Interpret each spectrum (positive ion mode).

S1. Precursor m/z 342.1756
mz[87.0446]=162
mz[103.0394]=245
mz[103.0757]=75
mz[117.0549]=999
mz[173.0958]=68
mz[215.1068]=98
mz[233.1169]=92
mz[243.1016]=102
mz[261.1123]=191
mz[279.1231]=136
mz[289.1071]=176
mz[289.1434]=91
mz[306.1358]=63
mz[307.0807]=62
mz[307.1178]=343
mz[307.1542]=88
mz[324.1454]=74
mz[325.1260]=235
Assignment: Tentatively COC(=O)COCCOCCOCCOCCOCC(=O)O or a related isomer (C13H24O9, [M+NH4]+). Likely class: Carboxylic acids and derivatives. It comes off at 3.9 min.
Ranked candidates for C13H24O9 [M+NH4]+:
  COC(=O)COCCOCCOCCOCCOCC(=O)O, p=0.24
  not listed, p=0.76
Peak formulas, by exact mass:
  m/z 173.0958 C12H13O+
  m/z 117.0549 C5H9O3+
  m/z 103.0757 C5H11O2+
  m/z 103.0394 C4H7O3+
  m/z 87.0446 C4H7O2+

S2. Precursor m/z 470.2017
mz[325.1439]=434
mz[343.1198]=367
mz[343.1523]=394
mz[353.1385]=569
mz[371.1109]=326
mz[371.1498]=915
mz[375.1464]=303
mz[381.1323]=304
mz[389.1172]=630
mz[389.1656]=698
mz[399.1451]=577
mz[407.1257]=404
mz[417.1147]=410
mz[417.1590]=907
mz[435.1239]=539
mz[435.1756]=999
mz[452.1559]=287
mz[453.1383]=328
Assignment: Tentative composition C22H32NO10+. The call may need more than this one scan. It comes off at 4.1 min.

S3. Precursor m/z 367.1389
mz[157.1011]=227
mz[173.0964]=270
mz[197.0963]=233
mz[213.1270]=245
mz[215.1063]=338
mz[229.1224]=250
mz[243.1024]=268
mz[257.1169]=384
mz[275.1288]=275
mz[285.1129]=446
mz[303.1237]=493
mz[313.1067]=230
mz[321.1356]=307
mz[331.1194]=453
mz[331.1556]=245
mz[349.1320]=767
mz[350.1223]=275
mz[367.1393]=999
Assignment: C18H23O8+; most likely C18H22O8 as [M+H]+. No structure assigned. It comes off at 3.9 min.
Peak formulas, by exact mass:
  m/z 367.1393 precursor
  m/z 313.1067 C18H17O5+ loss of 3 H2O
  m/z 303.1237 C17H19O5+ loss of CH2O2 + H2O
  m/z 285.1129 C17H17O4+ loss of CH6O4
  m/z 275.1288 C16H19O4+ loss of C2H4O4
  m/z 257.1169 C16H17O3+
  m/z 243.1024 C15H15O3+
  m/z 229.1224 C15H17O2+
  m/z 215.1063 C14H15O2+
  m/z 213.1270 C15H17O+
  m/z 197.0963 C14H13O+
  m/z 173.0964 C12H13O+
  m/z 157.1011 C12H13+

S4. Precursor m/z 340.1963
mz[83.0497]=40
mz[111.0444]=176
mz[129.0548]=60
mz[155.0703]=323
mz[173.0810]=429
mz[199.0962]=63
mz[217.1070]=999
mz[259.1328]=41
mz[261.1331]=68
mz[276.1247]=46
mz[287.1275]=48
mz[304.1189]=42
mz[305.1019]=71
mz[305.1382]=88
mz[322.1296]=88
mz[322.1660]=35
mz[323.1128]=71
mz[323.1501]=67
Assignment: Composition C14H30NO8+; not identified further. Much of the strong signal is not assigned to this ion. It comes off at 4.2 min.

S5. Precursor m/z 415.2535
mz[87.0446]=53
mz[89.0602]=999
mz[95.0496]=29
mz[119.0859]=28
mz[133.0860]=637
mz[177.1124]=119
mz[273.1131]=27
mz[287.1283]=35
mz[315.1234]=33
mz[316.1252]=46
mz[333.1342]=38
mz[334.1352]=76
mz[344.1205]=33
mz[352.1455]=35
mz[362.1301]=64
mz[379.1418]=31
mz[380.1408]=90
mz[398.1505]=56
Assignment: Likely Nonaethylene glycol, OCCOCCOCCOCCOCCOCCOCCOCCOCCO (C18H38O10, [M+H]+). Likely class: Organooxygen compounds. It comes off at 3.9 min.
Ranked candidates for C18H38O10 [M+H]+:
  Nonaethylene glycol, OCCOCCOCCOCCOCCOCCOCCOCCOCCO, p=0.87
  not listed, p=0.13
Peak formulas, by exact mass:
  m/z 177.1124 C8H17O4+
  m/z 133.0860 C6H13O3+
  m/z 89.0602 C4H9O2+
  m/z 87.0446 C4H7O2+

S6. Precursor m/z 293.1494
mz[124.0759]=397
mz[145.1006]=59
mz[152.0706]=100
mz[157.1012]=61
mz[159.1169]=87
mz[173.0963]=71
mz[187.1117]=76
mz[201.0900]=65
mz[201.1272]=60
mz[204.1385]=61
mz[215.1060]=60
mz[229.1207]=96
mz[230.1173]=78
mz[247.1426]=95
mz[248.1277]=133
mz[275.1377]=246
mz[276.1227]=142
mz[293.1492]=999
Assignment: C15H21N2O4+; most likely C15H20N2O4 as [M+H]+. No structure assigned. It comes off at 4.0 min.
Peak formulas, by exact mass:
  m/z 293.1492 precursor
  m/z 276.1227 C15H18NO4+ loss of NH3
  m/z 248.1277 C14H18NO3+ loss of CH3NO
  m/z 230.1173 C14H16NO2+ loss of CH5NO2
  m/z 215.1060 C14H15O2+ loss of CH6N2O2
  m/z 204.1385 C13H18NO+ loss of C2H3NO3
  m/z 201.1272 C14H17O+ loss of CH4N2O3
  m/z 187.1117 C13H15O+
  m/z 173.0963 C12H13O+
  m/z 159.1169 C12H15+
  m/z 157.1012 C12H13+
  m/z 152.0706 C8H10NO2+
  m/z 145.1006 C11H13+
  m/z 124.0759 C7H10NO+

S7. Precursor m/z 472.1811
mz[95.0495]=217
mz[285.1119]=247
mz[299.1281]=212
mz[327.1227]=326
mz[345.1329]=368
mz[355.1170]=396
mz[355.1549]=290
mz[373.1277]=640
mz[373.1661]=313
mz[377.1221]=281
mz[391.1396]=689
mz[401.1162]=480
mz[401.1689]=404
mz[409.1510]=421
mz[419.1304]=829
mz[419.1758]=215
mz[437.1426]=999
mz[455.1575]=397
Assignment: Composition C21H30NO11+; not identified further. It comes off at 3.9 min.
Peak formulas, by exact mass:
  m/z 409.1510 C20H25O9+ loss of CH5NO2
  m/z 401.1689 C18H27NO9+•
  m/z 391.1396 C20H23O8+ loss of CH7NO3
  m/z 373.1277 C20H21O7+ loss of CH9NO4
  m/z 345.1329 C19H21O6+
  m/z 327.1227 C19H19O5+
  m/z 299.1281 C18H19O4+
  m/z 95.0495 C6H7O+

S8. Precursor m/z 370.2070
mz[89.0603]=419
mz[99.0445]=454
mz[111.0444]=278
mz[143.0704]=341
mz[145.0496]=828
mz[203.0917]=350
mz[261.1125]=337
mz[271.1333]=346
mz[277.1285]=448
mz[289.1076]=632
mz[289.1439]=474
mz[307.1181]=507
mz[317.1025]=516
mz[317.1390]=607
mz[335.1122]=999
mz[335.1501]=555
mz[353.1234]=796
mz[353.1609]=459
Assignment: Composition C15H32NO9+; not identified further. A better scan would help confirm this. Much of the strong signal is not assigned to this ion. It comes off at 4.0 min.

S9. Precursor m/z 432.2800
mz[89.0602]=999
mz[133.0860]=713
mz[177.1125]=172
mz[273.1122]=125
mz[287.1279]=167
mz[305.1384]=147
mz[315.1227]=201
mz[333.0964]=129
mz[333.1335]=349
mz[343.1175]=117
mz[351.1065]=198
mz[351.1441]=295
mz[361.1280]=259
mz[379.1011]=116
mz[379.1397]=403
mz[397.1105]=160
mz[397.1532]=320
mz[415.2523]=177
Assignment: Likely Nonaethylene glycol, OCCOCCOCCOCCOCCOCCOCCOCCOCCO or a close isomer (C18H38O10, [M+NH4]+). Much of the strong signal is not assigned to this ion. It comes off at 3.9 min.

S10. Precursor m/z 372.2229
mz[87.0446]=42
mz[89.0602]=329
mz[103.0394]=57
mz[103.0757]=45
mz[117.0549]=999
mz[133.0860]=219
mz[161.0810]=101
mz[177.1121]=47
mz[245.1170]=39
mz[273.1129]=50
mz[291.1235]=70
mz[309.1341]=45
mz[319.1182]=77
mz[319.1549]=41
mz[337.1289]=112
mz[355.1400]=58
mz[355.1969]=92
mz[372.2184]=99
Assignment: Tentatively COC(=O)COCCOCCOCCOCCOCCOCCO or a related isomer (C15H30O9, [M+NH4]+). Likely class: Carboxylic acids and derivatives. It comes off at 4.1 min.
Ranked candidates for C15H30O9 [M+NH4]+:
  COC(=O)COCCOCCOCCOCCOCCOCCO, p=0.17
  O=C(O)CCOCCOCCOCCOCCOCCOCCO, p=0.04
  not listed, p=0.79
Peak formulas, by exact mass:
  m/z 355.1969 C15H31O9+ loss of NH3
  m/z 177.1121 C8H17O4+
  m/z 161.0810 C7H13O4+
  m/z 133.0860 C6H13O3+
  m/z 117.0549 C5H9O3+
  m/z 103.0757 C5H11O2+
  m/z 103.0394 C4H7O3+
  m/z 89.0602 C4H9O2+
  m/z 87.0446 C4H7O2+

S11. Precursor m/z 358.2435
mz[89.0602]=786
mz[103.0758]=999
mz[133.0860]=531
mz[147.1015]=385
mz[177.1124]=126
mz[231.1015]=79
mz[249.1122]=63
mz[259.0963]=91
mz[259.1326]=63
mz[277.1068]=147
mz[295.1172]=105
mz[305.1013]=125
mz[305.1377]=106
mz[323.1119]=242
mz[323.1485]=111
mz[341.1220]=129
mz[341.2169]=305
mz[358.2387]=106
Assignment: Tentatively COCCOCCOCCOCCOCCOCCOCCO or a related isomer (C15H32O8, [M+NH4]+). Likely class: Organooxygen compounds. It comes off at 4.0 min.
Ranked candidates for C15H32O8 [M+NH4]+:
  COCCOCCOCCOCCOCCOCCOCCO, p=0.40
  not listed, p=0.60
Peak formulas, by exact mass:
  m/z 341.2169 C15H33O8+ loss of NH3
  m/z 177.1124 C8H17O4+
  m/z 147.1015 C7H15O3+
  m/z 133.0860 C6H13O3+
  m/z 103.0758 C5H11O2+
  m/z 89.0602 C4H9O2+

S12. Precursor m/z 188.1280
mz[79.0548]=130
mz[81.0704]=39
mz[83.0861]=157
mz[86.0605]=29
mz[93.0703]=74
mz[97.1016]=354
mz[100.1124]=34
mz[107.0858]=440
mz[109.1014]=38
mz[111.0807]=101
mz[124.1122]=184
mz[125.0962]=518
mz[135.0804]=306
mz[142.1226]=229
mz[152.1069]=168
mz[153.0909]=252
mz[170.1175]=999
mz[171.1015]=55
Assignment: Tentatively 9-amino-9-oxononanoic acid, NC(=O)CCCCCCCC(=O)O (C9H17NO3, [M+H]+). Likely class: Fatty Acyls. It comes off at 4.0 min.
Ranked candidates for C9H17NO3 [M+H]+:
  9-amino-9-oxononanoic acid, NC(=O)CCCCCCCC(=O)O, p=0.53
  8-amino-7-oxononanoic acid, CC(N)C(=O)CCCCCC(=O)O, p=0.07
  8-amino-2-methyl-8-oxooctanoic acid, CC(CCCCCC(N)=O)C(=O)O, p=0.05
  not listed, p=0.35
Peak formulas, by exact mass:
  m/z 171.1015 C9H15O3+ loss of NH3
  m/z 170.1175 C9H16NO2+ loss of H2O
  m/z 153.0909 C9H13O2+ loss of H2O + NH3
  m/z 152.1069 C9H14NO+ loss of 2 H2O
  m/z 142.1226 C8H16NO+ loss of CH2O2
  m/z 135.0804 C9H11O+ loss of 2 H2O + NH3
  m/z 125.0962 C8H13O+ loss of CH5NO2
  m/z 124.1122 C8H14N+ loss of CH2O2 + H2O
  m/z 111.0807 C7H11O+ loss of C2H7NO2
  m/z 107.0858 C8H11+ loss of CH7NO3
  m/z 97.1016 C7H13+ loss of C2H5NO3
  m/z 93.0703 C7H9+ loss of C2H9NO3
  m/z 83.0861 C6H11+
  m/z 79.0548 C6H7+

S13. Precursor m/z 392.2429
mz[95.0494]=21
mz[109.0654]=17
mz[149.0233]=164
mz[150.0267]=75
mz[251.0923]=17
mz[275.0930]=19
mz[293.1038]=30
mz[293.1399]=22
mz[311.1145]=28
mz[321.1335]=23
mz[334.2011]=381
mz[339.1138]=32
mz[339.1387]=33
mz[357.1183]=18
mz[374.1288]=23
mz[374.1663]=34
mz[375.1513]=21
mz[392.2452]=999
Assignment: Small ions: 95.0494 C6H7O+. Ranked ion formulas (unconfirmed): C22H34NO5+ (score 0.29, explains 37%). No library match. It comes off at 3.9 min.

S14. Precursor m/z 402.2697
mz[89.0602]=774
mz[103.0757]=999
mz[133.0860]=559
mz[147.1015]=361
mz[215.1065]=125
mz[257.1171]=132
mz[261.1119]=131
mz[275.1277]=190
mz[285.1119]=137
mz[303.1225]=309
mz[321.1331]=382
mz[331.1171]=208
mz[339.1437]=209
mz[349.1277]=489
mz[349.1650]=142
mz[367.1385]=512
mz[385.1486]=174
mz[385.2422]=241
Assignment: Tentatively COCCOCCOCCOCCOCCOCCOCCOCCO or a related isomer (C17H36O9, [M+NH4]+). Much of the strong signal is not assigned to this ion. It comes off at 4.2 min.

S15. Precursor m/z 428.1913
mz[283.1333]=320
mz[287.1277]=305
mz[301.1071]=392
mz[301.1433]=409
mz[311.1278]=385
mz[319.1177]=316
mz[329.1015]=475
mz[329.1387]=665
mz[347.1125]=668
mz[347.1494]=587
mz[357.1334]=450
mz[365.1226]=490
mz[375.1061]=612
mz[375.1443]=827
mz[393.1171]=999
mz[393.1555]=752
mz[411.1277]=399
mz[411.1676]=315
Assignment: C20H30NO9+; most likely C20H26O9 as [M+NH4]+. No structure assigned. It comes off at 4.0 min.
Peak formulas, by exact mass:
  m/z 393.1555 C20H25O8+ loss of H2O + NH3
  m/z 375.1443 C20H23O7+ loss of 2 H2O + NH3
  m/z 365.1226 C18H21O8+ loss of C2H9NO
  m/z 357.1334 C20H21O6+ loss of H9NO3
  m/z 347.1494 C19H23O6+ loss of CH7NO3
  m/z 347.1125 C18H19O7+ loss of C2H11NO2
  m/z 329.1387 C19H21O5+ loss of CH9NO4
  m/z 329.1015 C18H17O6+ loss of C2H13NO3
  m/z 319.1177 C17H19O6+
  m/z 311.1278 C19H19O4+
  m/z 301.1433 C18H21O4+
  m/z 301.1071 C17H17O5+
  m/z 287.1277 C17H19O4+
  m/z 283.1333 C18H19O3+

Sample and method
Source given for the study: environmental samples
Acquired on: Q Exactive
Setting: reef
Material: seawater dissolved organic matter
Extract: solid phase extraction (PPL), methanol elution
Method: C18 reverse phase, Q Exactive
Depth (m): 10
Study: DOM samples from Aruba 2019
